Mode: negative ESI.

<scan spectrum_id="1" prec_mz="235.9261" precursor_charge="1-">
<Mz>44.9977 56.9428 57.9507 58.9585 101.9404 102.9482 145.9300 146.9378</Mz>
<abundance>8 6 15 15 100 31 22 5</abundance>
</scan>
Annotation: Reads as inorganic or metal-containing ion. RT = 860 s CE 35.

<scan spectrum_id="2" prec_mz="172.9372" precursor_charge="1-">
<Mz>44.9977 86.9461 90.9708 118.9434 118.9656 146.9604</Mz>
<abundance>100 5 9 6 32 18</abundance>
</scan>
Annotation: Reads as inorganic or metal-containing ion. RT = 860 s CE 35.

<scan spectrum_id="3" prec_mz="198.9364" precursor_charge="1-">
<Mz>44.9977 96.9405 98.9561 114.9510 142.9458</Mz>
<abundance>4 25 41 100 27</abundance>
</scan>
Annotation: Reads as inorganic or metal-containing ion. RT = 861 s CE 35.

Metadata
Source: Homo sapiens
Acquired on: Thermo Orbitrap Fusion Lumos Tribrid
Preparation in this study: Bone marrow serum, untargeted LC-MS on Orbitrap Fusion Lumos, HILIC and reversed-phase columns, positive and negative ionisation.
Sample: material: bone marrow serum; method: reversed-phase negative; clinical group: leukemia, short-term responder to CD19 CAR T therapy; time: day 28 after CAR T infusion; treatment: CD19 CAR T cell therapy
Project: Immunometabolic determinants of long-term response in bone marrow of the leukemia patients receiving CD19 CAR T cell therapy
